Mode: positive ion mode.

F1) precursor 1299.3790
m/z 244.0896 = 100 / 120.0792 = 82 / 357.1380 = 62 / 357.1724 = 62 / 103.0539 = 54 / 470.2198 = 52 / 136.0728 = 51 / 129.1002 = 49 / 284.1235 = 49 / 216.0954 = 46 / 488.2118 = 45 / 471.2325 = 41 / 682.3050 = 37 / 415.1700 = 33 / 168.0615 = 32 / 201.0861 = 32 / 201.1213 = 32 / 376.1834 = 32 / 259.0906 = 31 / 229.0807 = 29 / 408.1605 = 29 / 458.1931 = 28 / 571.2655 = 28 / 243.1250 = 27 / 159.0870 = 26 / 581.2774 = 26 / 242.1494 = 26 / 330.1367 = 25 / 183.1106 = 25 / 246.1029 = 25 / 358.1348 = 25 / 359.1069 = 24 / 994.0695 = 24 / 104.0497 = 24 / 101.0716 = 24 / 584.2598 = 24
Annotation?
By mass alone: 103.0539 C8H7+, 101.0716 C4H9N2O+. Formula: undetermined. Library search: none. Eluted at 6.9 min.

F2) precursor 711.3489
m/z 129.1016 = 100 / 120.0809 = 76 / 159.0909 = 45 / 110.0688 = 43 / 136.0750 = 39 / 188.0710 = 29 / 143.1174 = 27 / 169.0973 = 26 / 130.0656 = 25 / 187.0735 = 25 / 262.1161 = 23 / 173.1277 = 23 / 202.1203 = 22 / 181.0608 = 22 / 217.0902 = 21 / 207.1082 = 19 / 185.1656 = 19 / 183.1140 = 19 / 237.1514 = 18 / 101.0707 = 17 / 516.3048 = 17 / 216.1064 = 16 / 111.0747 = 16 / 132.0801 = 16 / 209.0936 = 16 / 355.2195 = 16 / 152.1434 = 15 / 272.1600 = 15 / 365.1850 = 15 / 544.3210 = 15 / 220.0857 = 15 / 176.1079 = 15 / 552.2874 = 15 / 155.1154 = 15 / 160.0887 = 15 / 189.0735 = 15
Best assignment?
By mass alone: 152.1434 C10H18N+, 101.0707 C4H9N2O+. Formula: undetermined. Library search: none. Eluted at 6.9 min.

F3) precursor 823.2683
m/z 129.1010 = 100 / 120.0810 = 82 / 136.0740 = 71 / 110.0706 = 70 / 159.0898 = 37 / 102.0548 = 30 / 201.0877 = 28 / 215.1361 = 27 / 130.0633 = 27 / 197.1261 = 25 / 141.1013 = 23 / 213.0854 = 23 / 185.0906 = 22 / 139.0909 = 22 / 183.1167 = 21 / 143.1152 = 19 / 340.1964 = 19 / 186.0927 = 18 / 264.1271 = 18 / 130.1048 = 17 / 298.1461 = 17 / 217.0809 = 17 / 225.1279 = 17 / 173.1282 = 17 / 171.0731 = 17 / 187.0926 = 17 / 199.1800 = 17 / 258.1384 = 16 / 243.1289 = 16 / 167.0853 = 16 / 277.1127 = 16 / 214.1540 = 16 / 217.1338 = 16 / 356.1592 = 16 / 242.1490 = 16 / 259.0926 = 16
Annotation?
By mass alone: 102.0548 C4H8NO2+. Formula: undetermined. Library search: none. Eluted at 6.8 min.

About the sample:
Sample origin: Homo sapiens
Acquired on: maXis
Sample: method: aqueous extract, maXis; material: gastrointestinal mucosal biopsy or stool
Dataset: Human dataset
Accession: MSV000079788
